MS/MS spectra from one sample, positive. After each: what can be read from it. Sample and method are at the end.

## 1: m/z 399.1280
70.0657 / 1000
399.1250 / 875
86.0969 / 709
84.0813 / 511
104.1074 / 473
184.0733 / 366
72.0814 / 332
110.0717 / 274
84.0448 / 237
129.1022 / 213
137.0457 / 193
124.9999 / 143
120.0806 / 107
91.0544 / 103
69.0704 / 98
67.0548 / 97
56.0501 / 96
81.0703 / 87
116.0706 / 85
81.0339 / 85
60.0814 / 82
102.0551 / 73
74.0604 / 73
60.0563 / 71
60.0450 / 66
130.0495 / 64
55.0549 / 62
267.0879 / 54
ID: By mass alone: 130.0495 C5H8NO3+, 120.0806 C8H10N+, 116.0706 C5H10NO2+, 110.0717 C5H8N3+, 104.1074 C5H14NO+, 102.0551 C4H8NO2+, 91.0544 C7H7+, 86.0969 C5H12N+, 84.0813 C5H10N+, 84.0448 C4H6NO+, 81.0703 C6H9+, 81.0339 C5H5O+, 74.0604 C3H8NO+, 72.0814 C4H10N+, 70.0657 C4H8N+, 69.0704 C5H9+, 67.0548 C5H7+, 60.0814 C3H10N+, 60.0450 C2H6NO+, 56.0501 C3H6N+, 55.0549 C4H7+. No formula scored well. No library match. Retention 129 s.

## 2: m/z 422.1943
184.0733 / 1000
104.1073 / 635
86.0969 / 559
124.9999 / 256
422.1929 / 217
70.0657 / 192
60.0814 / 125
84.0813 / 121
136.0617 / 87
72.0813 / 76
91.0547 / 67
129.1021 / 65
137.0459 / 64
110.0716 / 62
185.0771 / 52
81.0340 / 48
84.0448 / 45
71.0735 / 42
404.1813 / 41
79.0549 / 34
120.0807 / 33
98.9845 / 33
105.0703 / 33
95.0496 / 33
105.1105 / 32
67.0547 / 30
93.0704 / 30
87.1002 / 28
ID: By mass alone: 110.0716 C5H8N3+, 104.1073 C5H14NO+, 91.0547 C7H7+, 86.0969 C5H12N+, 84.0813 C5H10N+, 72.0813 C4H10N+, 70.0657 C4H8N+, 60.0814 C3H10N+. No formula scored well. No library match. Retention 130 s.

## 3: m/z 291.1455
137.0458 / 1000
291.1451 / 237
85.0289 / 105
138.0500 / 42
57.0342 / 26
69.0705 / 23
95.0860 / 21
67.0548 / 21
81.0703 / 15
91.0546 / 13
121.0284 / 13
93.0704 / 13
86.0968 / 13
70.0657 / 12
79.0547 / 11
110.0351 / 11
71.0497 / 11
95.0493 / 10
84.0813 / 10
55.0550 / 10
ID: Tentative composition C14H19N4O3+. The call may need more than this one scan. (p = 0.52). Retention 132 s.
Assigned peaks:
- 291.1451 = precursor
- 137.0458 = C5H5N4O+
- 85.0289 = C4H5O2+

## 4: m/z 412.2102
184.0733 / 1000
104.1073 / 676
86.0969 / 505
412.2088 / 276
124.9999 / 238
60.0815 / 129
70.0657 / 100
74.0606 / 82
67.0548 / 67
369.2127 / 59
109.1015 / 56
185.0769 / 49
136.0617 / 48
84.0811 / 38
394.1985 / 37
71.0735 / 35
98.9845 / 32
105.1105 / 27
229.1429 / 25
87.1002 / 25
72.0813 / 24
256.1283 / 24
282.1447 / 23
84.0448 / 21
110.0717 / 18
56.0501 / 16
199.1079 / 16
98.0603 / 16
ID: A weak lead: LPC 9:1;O, C17H34NO8P, [M+H]+. (p = 0.75). Retention 132 s.
Assigned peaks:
- 412.2088 = precursor
- 184.0733 = C5H15NO4P+
- 136.0617 = C4H10NO4+
- 124.9999 = C2H6O4P+
- 109.1015 = C8H13+
- 104.1073 = C5H14NO+
- 86.0969 = C5H12N+
- 74.0606 = C3H8NO+
- 70.0657 = C4H8N+
- 67.0548 = C5H7+
- 60.0815 = C3H10N+

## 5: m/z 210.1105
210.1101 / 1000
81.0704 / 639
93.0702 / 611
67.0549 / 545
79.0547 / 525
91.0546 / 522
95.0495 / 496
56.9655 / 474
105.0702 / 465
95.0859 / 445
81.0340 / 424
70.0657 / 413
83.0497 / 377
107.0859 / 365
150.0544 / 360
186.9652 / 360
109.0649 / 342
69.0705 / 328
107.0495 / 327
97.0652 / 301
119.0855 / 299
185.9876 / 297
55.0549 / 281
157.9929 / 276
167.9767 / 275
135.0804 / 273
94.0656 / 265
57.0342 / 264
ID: Ion C9H17NNaO3+, likely [M+Na]+ of C9H17NO3; structure open. This ion alone may not settle the call. (p = 0.71). Retention 133 s.
Assigned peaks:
- 210.1101 = precursor
- 135.0804 = C9H11O+
- 119.0855 = C9H11+
- 109.0649 = C7H9O+
- 107.0859 = C8H11+
- 107.0495 = C7H7O+
- 105.0702 = C8H9+
- 97.0652 = C6H9O+
- 95.0859 = C7H11+
- 95.0495 = C6H7O+
- 94.0656 = C6H8N+
- 93.0702 = C7H9+
- 91.0546 = C7H7+
- 83.0497 = C5H7O+
- 81.0704 = C6H9+
- 81.0340 = C5H5O+
- 79.0547 = C6H7+
- 70.0657 = C4H8N+
- 69.0705 = C5H9+
- 67.0549 = C5H7+
- 57.0342 = C3H5O+
- 55.0549 = C4H7+

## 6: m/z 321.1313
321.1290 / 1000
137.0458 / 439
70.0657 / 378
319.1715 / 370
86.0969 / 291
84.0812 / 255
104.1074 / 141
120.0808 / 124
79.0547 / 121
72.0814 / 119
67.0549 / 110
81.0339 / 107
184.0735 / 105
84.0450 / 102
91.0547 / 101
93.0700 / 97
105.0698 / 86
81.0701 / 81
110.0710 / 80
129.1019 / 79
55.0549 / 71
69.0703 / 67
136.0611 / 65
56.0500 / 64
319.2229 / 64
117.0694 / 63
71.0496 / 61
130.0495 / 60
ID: By mass alone: 130.0495 C5H8NO3+, 120.0808 C8H10N+, 110.0710 C5H8N3+, 105.0698 C8H9+, 104.1074 C5H14NO+, 93.0700 C7H9+, 91.0547 C7H7+, 86.0969 C5H12N+, 84.0812 C5H10N+, 84.0450 C4H6NO+, 81.0701 C6H9+, 81.0339 C5H5O+, 79.0547 C6H7+, 72.0814 C4H10N+, 71.0496 C4H7O+, 70.0657 C4H8N+, 69.0703 C5H9+, 67.0549 C5H7+, 56.0500 C3H6N+, 55.0549 C4H7+. No formula scored well. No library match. Retention 130 s.

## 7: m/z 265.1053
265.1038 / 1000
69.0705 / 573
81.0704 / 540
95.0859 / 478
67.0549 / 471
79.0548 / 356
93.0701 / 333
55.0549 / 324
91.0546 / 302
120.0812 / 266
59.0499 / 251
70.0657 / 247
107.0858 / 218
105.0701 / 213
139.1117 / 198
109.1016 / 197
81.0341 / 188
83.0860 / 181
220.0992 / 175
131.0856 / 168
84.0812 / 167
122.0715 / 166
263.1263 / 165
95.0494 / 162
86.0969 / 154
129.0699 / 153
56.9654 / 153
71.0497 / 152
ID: By mass alone: 131.0856 C10H11+, 129.0699 C10H9+, 122.0715 C6H8N3+, 120.0812 C8H10N+, 109.1016 C8H13+, 107.0858 C8H11+, 105.0701 C8H9+, 95.0859 C7H11+, 95.0494 C6H7O+, 93.0701 C7H9+, 91.0546 C7H7+, 86.0969 C5H12N+, 84.0812 C5H10N+, 83.0860 C6H11+, 81.0704 C6H9+, 81.0341 C5H5O+, 79.0548 C6H7+, 71.0497 C4H7O+, 70.0657 C4H8N+, 69.0705 C5H9+, 67.0549 C5H7+, 59.0499 C3H7O+, 55.0549 C4H7+. No formula scored well. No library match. Retention 130 s.

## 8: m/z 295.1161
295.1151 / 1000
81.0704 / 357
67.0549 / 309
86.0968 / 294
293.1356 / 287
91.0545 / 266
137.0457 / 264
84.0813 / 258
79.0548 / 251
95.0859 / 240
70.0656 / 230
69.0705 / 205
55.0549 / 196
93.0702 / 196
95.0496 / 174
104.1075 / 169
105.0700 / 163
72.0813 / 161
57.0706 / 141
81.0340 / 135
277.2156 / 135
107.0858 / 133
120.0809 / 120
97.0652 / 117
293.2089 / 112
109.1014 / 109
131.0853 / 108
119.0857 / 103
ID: Tentative composition C11H15N6O4+. The call may need more than this one scan. (p = 0.52). Retention 131 s.
Assigned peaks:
- 295.1151 = precursor
- 137.0457 = C5H5N4O+
- 120.0809 = C8H10N+
- 97.0652 = C6H9O+
- 95.0859 = C7H11+
- 95.0496 = C6H7O+
- 93.0702 = C7H9+
- 91.0545 = C7H7+
- 86.0968 = C5H12N+
- 84.0813 = C5H10N+
- 81.0704 = C6H9+
- 81.0340 = C5H5O+
- 79.0548 = C6H7+
- 72.0813 = C4H10N+
- 70.0656 = C4H8N+
- 69.0705 = C5H9+
- 67.0549 = C5H7+
- 57.0706 = C4H9+
- 55.0549 = C4H7+

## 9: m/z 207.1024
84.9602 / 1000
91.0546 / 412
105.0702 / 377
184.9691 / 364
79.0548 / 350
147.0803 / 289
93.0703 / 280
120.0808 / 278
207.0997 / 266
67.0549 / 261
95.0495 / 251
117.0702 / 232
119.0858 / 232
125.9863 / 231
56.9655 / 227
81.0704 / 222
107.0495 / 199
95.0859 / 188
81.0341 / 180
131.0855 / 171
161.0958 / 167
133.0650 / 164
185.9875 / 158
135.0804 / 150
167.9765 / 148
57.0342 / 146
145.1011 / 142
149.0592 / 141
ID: By mass alone: 145.1011 C11H13+, 131.0855 C10H11+, 119.0858 C9H11+, 117.0702 C9H9+, 107.0495 C7H7O+, 105.0702 C8H9+, 95.0859 C7H11+, 95.0495 C6H7O+, 93.0703 C7H9+, 91.0546 C7H7+, 81.0704 C6H9+, 81.0341 C5H5O+, 79.0548 C6H7+, 67.0549 C5H7+, 57.0342 C3H5O+. No formula scored well. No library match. Retention 135 s.

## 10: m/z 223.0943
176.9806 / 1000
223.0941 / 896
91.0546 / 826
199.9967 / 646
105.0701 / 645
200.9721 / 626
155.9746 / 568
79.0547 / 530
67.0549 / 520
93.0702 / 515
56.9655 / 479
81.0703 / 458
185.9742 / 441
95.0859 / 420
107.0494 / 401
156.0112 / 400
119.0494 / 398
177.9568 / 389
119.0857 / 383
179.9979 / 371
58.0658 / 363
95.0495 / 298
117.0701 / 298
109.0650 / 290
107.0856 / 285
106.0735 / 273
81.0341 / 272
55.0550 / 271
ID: Ion C10H16NaO4+, likely [M+Na]+ of C10H16O4; structure open. A better scan would help confirm this. (p = 0.80). Retention 135 s.
Assigned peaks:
- 223.0941 = precursor
- 119.0857 = C9H11+
- 119.0494 = C8H7O+
- 117.0701 = C9H9+
- 109.0650 = C7H9O+
- 107.0856 = C8H11+
- 107.0494 = C7H7O+
- 105.0701 = C8H9+
- 95.0859 = C7H11+
- 95.0495 = C6H7O+
- 93.0702 = C7H9+
- 91.0546 = C7H7+
- 81.0703 = C6H9+
- 81.0341 = C5H5O+
- 79.0547 = C6H7+
- 67.0549 = C5H7+
- 55.0550 = C4H7+

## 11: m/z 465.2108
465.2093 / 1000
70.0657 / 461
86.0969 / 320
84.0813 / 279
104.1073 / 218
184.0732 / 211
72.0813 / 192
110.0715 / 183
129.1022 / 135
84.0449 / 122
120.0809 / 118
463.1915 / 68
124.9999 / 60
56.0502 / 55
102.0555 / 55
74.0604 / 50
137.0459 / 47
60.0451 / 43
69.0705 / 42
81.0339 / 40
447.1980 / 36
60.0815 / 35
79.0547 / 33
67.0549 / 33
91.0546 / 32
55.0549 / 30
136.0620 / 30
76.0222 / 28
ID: By mass alone: 136.0620 C5H6N5+, 120.0809 C8H10N+, 110.0715 C5H8N3+, 104.1073 C5H14NO+, 102.0555 C4H8NO2+, 91.0546 C7H7+, 86.0969 C5H12N+, 84.0813 C5H10N+, 84.0449 C4H6NO+, 81.0339 C5H5O+, 79.0547 C6H7+, 74.0604 C3H8NO+, 72.0813 C4H10N+, 70.0657 C4H8N+, 69.0705 C5H9+, 67.0549 C5H7+, 60.0815 C3H10N+, 60.0451 C2H6NO+, 56.0502 C3H6N+, 55.0549 C4H7+. No formula scored well. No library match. Retention 130 s.

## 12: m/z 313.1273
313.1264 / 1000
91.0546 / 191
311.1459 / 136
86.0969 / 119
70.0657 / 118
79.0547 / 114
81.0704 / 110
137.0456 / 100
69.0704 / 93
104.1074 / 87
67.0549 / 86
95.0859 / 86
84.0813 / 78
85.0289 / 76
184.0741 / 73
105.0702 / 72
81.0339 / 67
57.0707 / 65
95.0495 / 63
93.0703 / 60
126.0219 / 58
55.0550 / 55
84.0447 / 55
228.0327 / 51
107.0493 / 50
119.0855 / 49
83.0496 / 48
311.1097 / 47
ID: By mass alone: 119.0855 C9H11+, 107.0493 C7H7O+, 105.0702 C8H9+, 104.1074 C5H14NO+, 95.0859 C7H11+, 95.0495 C6H7O+, 93.0703 C7H9+, 91.0546 C7H7+, 86.0969 C5H12N+, 85.0289 C4H5O2+, 84.0813 C5H10N+, 84.0447 C4H6NO+, 83.0496 C5H7O+, 81.0704 C6H9+, 81.0339 C5H5O+, 79.0547 C6H7+, 70.0657 C4H8N+, 69.0704 C5H9+, 67.0549 C5H7+, 57.0707 C4H9+, 55.0550 C4H7+. No formula scored well. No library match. Retention 133 s.

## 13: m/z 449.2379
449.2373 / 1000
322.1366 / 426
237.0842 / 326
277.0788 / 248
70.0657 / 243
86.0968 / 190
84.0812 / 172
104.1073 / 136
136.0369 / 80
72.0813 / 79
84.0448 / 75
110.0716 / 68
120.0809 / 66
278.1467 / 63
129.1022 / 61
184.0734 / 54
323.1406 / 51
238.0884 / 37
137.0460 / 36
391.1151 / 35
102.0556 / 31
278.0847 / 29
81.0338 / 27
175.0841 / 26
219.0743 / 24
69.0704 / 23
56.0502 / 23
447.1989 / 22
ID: By mass alone: 137.0460 C5H5N4O+, 120.0809 C8H10N+, 110.0716 C5H8N3+, 104.1073 C5H14NO+, 102.0556 C4H8NO2+, 86.0968 C5H12N+, 84.0812 C5H10N+, 84.0448 C4H6NO+, 81.0338 C5H5O+, 72.0813 C4H10N+, 70.0657 C4H8N+, 69.0704 C5H9+, 56.0502 C3H6N+. No formula scored well. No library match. Retention 131 s.

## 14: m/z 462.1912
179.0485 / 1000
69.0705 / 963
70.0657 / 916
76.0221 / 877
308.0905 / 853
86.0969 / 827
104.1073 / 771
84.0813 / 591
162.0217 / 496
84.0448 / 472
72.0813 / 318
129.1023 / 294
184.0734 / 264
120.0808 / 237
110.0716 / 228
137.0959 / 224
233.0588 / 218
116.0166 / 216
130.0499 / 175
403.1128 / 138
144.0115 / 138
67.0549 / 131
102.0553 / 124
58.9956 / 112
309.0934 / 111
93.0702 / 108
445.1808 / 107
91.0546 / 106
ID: By mass alone: 130.0499 C5H8NO3+, 120.0808 C8H10N+, 110.0716 C5H8N3+, 104.1073 C5H14NO+, 102.0553 C4H8NO2+, 93.0702 C7H9+, 91.0546 C7H7+, 86.0969 C5H12N+, 84.0813 C5H10N+, 84.0448 C4H6NO+, 72.0813 C4H10N+, 70.0657 C4H8N+, 69.0705 C5H9+, 67.0549 C5H7+. Formula candidates: C19H32N3O8S+ 0.12. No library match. Retention 131 s.

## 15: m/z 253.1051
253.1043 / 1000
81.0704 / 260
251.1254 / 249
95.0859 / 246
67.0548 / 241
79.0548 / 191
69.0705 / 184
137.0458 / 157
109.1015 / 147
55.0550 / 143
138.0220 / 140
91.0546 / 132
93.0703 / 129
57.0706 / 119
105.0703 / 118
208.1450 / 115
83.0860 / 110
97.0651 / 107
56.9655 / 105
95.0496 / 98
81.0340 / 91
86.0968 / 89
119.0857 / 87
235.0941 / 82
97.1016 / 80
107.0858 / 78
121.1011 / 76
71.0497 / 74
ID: By mass alone: 121.1011 C9H13+, 109.1015 C8H13+, 107.0858 C8H11+, 97.1016 C7H13+, 97.0651 C6H9O+, 95.0859 C7H11+, 95.0496 C6H7O+, 93.0703 C7H9+, 91.0546 C7H7+, 86.0968 C5H12N+, 83.0860 C6H11+, 81.0704 C6H9+, 81.0340 C5H5O+, 79.0548 C6H7+, 71.0497 C4H7O+, 69.0705 C5H9+, 67.0548 C5H7+, 57.0706 C4H9+, 55.0550 C4H7+. No formula scored well. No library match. Retention 133 s.

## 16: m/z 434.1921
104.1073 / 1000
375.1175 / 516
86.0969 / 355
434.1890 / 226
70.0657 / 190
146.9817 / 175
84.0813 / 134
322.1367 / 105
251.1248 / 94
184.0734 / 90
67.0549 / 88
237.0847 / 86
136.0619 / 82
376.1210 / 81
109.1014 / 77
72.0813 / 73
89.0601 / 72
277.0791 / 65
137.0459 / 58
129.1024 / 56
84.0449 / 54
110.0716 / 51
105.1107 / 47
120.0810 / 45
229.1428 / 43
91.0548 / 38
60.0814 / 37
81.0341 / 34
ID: A weak lead: LPC 9:1;O, C17H34NO8P, [M+Na]+. A better scan would help confirm this. (p = 0.78). Retention 133 s.
Assigned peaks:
- 434.1890 = precursor
- 375.1175 = C14H25NaO8P+
- 251.1248 = C12H20NaO4+
- 229.1428 = C10H22NaO4+
- 146.9817 = C2H5NaO4P+
- 120.0810 = C8H10N+
- 109.1014 = C8H13+
- 104.1073 = C5H14NO+
- 89.0601 = C4H9O2+
- 86.0969 = C5H12N+
- 84.0813 = C5H10N+
- 84.0449 = C4H6NO+
- 72.0813 = C4H10N+
- 70.0657 = C4H8N+
- 67.0549 = C5H7+

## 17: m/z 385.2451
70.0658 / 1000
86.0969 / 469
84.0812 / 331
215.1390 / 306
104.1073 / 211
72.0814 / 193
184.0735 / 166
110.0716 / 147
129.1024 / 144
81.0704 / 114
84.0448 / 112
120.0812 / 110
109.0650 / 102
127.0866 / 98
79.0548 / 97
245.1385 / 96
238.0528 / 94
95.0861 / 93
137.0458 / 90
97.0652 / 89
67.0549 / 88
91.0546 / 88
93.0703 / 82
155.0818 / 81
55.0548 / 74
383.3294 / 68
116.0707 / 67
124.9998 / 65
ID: Tentative composition C18H33N4O5+. A better scan would help confirm this. (p = 0.71). Retention 130 s.
Structure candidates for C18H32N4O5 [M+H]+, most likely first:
- CC(C)CC(N)C(=O)NCC(=O)N1CCCC1C(=O)NC(C(=O)O)C(C)C (in silico) 7%
- CCC(C)C(N)C(=O)NCC(=O)N1CCCC1C(=O)NC(C(=O)O)C(C)C (in silico) 5%
- other 88%
Assigned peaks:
- 245.1385 = C12H21O5+
- 215.1390 = C10H19N2O3+
- 184.0735 = C9H12O4+•
- 155.0818 = C7H11N2O2+
- 129.1024 = C6H13N2O+
- 127.0866 = C6H11N2O+
- 120.0812 = C8H10N+
- 116.0707 = C5H10NO2+
- 110.0716 = C5H8N3+
- 109.0650 = C7H9O+
- 104.1073 = C5H14NO+
- 97.0652 = C6H9O+
- 95.0861 = C7H11+
- 93.0703 = C7H9+
- 91.0546 = C7H7+
- 86.0969 = C5H12N+
- 84.0812 = C5H10N+
- 84.0448 = C4H6NO+
- 81.0704 = C6H9+
- 79.0548 = C6H7+
- 72.0814 = C4H10N+
- 70.0658 = C4H8N+
- 67.0549 = C5H7+
- 55.0548 = C4H7+

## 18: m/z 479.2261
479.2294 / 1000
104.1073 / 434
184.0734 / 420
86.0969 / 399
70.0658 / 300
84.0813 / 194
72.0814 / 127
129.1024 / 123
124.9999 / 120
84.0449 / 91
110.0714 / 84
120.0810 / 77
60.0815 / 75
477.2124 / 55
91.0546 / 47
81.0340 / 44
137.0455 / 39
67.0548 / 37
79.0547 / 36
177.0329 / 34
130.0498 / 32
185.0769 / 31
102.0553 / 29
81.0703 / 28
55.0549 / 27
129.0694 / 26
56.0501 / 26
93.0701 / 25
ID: By mass alone: 130.0498 C5H8NO3+, 120.0810 C8H10N+, 110.0714 C5H8N3+, 104.1073 C5H14NO+, 102.0553 C4H8NO2+, 93.0701 C7H9+, 91.0546 C7H7+, 86.0969 C5H12N+, 84.0813 C5H10N+, 84.0449 C4H6NO+, 81.0703 C6H9+, 81.0340 C5H5O+, 79.0547 C6H7+, 72.0814 C4H10N+, 70.0658 C4H8N+, 67.0548 C5H7+, 60.0815 C3H10N+, 56.0501 C3H6N+, 55.0549 C4H7+. No formula scored well. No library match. Retention 134 s.

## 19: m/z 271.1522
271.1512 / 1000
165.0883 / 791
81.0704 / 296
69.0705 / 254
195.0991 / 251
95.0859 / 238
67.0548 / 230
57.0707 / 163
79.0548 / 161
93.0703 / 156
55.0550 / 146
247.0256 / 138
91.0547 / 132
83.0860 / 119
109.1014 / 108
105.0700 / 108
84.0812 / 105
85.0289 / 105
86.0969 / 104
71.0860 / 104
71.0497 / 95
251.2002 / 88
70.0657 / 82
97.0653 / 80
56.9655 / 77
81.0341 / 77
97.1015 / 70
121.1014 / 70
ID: By mass alone: 121.1014 C9H13+, 109.1014 C8H13+, 105.0700 C8H9+, 97.1015 C7H13+, 95.0859 C7H11+, 93.0703 C7H9+, 91.0547 C7H7+, 86.0969 C5H12N+, 84.0812 C5H10N+, 83.0860 C6H11+, 81.0704 C6H9+, 79.0548 C6H7+, 71.0860 C5H11+, 71.0497 C4H7O+, 70.0657 C4H8N+, 69.0705 C5H9+, 67.0548 C5H7+, 57.0707 C4H9+, 55.0550 C4H7+. No formula scored well. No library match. Retention 134 s.

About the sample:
Instrument: Q Exactive
Run type: pooled QC
Method: C8 column, positive mode, Q Exactive
Title: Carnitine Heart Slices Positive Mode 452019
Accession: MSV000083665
